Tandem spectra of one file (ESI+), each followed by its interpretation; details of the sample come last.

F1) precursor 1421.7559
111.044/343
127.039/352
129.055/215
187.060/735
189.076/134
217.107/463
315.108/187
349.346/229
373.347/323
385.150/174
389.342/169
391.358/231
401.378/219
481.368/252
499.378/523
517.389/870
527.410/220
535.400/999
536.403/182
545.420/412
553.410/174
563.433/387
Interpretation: Fragments with one fitting formula: 129.055 C6H9O3+, 127.039 C6H7O3+, 111.044 C6H7O2+. Retention time: 6.3 min.

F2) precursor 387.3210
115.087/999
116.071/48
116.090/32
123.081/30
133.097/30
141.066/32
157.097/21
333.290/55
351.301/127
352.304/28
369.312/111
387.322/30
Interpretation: Tentatively 3-hydroxyhexadecanoyl ornithine, CCCCCCCCCCCCCC(O)CC(=O)NC(CCCN)C(=O)O or a related isomer (C21H42N2O4, [M+H]+). Retention time: 6.3 min.
Peak formulas, by exact mass: 387.322 precursor; 369.312 C21H41N2O3+; 351.301 C21H39N2O2+; 333.290 C21H37N2O+; 116.071 C5H10NO2+; 115.087 C5H11N2O+
Ranked candidates for C21H42N2O4 [M+H]+: 3-hydroxyhexadecanoyl ornithine, CCCCCCCCCCCCCC(O)CC(=O)NC(CCCN)C(=O)O (62%); not listed (38%)

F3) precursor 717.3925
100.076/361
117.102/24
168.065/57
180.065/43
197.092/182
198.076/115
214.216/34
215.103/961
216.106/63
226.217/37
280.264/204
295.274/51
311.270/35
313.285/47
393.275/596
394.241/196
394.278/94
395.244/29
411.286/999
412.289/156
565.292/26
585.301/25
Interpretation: Fragments with one fitting formula: 168.065 C8H10NO3+, 100.076 C5H10NO+. Ranked ion formulas (unconfirmed): C33H57N4O13+, score 0.08. Retention time: 6.3 min.

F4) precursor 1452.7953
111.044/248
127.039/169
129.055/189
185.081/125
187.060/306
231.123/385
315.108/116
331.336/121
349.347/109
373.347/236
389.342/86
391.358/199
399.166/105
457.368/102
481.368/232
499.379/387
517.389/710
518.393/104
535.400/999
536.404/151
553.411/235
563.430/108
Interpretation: Fragments with one fitting formula: 129.055 C6H9O3+, 127.039 C6H7O3+, 111.044 C6H7O2+. Retention time: 6.4 min.

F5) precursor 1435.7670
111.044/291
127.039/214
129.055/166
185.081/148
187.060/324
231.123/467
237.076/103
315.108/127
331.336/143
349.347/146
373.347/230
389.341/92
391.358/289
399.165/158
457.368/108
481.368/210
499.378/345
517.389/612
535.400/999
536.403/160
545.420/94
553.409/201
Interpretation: Fragments with one fitting formula: 129.055 C6H9O3+, 127.039 C6H7O3+, 111.044 C6H7O2+. Retention time: 6.4 min.

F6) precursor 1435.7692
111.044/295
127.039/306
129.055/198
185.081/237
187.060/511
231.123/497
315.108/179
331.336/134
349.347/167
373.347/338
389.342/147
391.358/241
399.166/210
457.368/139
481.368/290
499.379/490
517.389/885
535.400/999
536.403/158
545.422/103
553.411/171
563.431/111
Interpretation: Fragments with one fitting formula: 129.055 C6H9O3+, 127.039 C6H7O3+, 111.044 C6H7O2+. Retention time: 6.4 min.

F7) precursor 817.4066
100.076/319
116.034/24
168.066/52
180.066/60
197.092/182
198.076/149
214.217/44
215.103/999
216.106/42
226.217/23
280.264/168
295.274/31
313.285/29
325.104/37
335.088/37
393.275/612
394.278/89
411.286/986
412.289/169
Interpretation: Fragments with one fitting formula: 168.066 C8H10NO3+, 100.076 C5H10NO+. Retention time: 6.4 min.

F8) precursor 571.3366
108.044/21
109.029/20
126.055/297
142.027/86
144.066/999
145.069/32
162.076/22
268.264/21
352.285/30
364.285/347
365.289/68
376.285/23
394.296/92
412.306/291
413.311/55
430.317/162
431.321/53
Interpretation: Losses from the precursor: C2H8NO4P to 430.317. Fragments with one fitting formula: 144.066 C6H10NO3+, 126.055 C6H8NO2+. Retention time: 6.4 min.

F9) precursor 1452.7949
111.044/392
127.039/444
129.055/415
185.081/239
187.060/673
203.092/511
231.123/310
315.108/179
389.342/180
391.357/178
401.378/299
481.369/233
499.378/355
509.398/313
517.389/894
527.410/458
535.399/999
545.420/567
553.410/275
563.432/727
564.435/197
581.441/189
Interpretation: Fragments with one fitting formula: 129.055 C6H9O3+, 127.039 C6H7O3+, 111.044 C6H7O2+. Retention time: 6.4 min.

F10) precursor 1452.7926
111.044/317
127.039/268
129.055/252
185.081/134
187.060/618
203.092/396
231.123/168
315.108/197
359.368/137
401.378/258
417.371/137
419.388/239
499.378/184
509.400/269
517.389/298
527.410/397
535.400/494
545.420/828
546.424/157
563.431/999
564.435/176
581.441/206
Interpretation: Fragments with one fitting formula: 129.055 C6H9O3+, 127.039 C6H7O3+, 111.044 C6H7O2+. Retention time: 6.5 min.

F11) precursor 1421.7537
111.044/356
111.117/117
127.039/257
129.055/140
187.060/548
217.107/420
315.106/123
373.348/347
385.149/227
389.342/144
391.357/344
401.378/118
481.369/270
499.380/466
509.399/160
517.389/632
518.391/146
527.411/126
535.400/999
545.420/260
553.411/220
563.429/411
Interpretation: Fragments with one fitting formula: 129.055 C6H9O3+, 127.039 C6H7O3+, 111.117 C8H15+, 111.044 C6H7O2+. Retention time: 6.5 min.

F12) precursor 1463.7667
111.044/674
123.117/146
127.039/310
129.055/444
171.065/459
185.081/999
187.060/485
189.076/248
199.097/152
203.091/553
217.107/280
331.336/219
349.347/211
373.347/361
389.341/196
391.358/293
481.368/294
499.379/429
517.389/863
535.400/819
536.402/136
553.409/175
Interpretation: Fragments with one fitting formula: 171.065 C8H11O4+, 129.055 C6H9O3+, 127.039 C6H7O3+, 123.117 C9H15+, 111.044 C6H7O2+. Retention time: 6.5 min.

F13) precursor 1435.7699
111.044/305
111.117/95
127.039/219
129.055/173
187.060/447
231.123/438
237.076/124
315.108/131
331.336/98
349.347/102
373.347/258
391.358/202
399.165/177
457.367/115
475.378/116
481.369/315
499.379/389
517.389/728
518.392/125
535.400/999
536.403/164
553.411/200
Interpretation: Fragments with one fitting formula: 129.055 C6H9O3+, 127.039 C6H7O3+, 111.117 C8H15+, 111.044 C6H7O2+. Retention time: 6.6 min.

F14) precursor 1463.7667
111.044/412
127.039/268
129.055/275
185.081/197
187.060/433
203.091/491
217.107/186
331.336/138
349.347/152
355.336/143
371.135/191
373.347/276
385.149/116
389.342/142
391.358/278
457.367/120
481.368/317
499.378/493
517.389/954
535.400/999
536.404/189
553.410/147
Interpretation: Fragments with one fitting formula: 129.055 C6H9O3+, 127.039 C6H7O3+, 111.044 C6H7O2+. Retention time: 6.6 min.

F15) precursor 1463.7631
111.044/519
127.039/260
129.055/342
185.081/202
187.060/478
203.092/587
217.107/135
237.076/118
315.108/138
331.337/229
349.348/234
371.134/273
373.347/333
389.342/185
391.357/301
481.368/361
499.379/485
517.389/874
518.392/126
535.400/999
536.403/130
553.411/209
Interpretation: Fragments with one fitting formula: 129.055 C6H9O3+, 127.039 C6H7O3+, 111.044 C6H7O2+. Retention time: 6.6 min.

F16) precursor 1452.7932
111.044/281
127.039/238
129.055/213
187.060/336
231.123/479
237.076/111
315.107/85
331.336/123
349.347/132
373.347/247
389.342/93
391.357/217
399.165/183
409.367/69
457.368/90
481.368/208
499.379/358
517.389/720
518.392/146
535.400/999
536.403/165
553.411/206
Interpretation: Fragments with one fitting formula: 129.055 C6H9O3+, 127.039 C6H7O3+, 111.044 C6H7O2+. Retention time: 6.6 min.

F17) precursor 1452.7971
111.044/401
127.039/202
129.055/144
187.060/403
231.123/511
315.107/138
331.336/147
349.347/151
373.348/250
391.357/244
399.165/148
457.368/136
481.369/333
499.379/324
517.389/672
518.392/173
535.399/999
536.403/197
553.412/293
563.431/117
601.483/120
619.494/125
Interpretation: Fragments with one fitting formula: 129.055 C6H9O3+, 127.039 C6H7O3+, 111.044 C6H7O2+. Retention time: 6.6 min.

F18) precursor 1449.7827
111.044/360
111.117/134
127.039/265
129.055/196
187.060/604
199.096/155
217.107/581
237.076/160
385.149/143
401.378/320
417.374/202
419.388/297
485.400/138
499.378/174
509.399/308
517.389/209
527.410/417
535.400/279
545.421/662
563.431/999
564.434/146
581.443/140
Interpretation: Best ion formula, uncertain: C71H109N12O20+. This scan alone may not settle the call. Retention time: 6.6 min.
Peak formulas, by exact mass: 485.400 C32H53O3+; 419.388 C28H51O2+; 417.374 C28H49O2+; 401.378 C28H49O+; 237.076 C12H13O5+; 217.107 C10H17O5+; 199.096 C10H15O4+; 187.060 C8H11O5+; 129.055 C6H9O3+; 127.039 C6H7O3+; 111.117 C8H15+; 111.044 C6H7O2+

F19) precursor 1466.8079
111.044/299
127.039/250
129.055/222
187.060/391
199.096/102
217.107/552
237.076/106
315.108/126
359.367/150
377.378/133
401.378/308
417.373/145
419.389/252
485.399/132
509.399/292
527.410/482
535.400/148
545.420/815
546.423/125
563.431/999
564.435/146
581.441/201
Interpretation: Best ion formula, uncertain: C71H112N13O20+. Another ion of the same compound would help confirm this. Retention time: 6.6 min.
Peak formulas, by exact mass: 509.399 C34H53O3+; 485.399 C32H53O3+; 419.389 C28H51O2+; 417.373 C28H49O2+; 401.378 C28H49O+; 377.378 C26H49O+; 359.367 C26H47+; 237.076 C12H13O5+; 217.107 C10H17O5+; 199.096 C10H15O4+; 187.060 C8H11O5+; 129.055 C6H9O3+; 127.039 C6H7O3+; 111.044 C6H7O2+

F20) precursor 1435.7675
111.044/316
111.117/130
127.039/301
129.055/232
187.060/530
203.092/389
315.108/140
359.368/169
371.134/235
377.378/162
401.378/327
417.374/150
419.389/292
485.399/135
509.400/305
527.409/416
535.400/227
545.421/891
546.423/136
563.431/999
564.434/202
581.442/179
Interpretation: Fragments with one fitting formula: 129.055 C6H9O3+, 127.039 C6H7O3+, 111.117 C8H15+, 111.044 C6H7O2+. Retention time: 6.6 min.

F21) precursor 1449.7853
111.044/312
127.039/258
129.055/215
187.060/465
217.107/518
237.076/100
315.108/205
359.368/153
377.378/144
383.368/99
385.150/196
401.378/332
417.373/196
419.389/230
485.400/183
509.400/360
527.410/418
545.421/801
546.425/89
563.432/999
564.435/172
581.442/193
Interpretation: Fragments with one fitting formula: 129.055 C6H9O3+, 127.039 C6H7O3+, 111.044 C6H7O2+. Retention time: 6.7 min.

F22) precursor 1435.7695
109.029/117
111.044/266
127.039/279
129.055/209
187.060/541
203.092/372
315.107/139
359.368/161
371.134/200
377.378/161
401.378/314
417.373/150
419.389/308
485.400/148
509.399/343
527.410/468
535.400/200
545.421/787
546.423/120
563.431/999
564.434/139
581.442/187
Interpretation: Fragments with one fitting formula: 129.055 C6H9O3+, 127.039 C6H7O3+, 111.044 C6H7O2+, 109.029 C6H5O2+. Retention time: 6.7 min.

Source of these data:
Sample origin: Chryseobacterium sp. YR485
Instrument: Q Exactive
Study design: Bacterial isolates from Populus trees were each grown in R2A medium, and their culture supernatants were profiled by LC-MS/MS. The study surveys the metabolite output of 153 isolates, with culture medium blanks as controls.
Medium: R2A
Method: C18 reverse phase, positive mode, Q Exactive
Strain: Chryseobacterium sp. YR485
Extract: methanol-water (1:1)
Material: culture supernatant
Study: Populus trees 153 microbial isolates
Keywords: Populus tree, Plant-microbiome
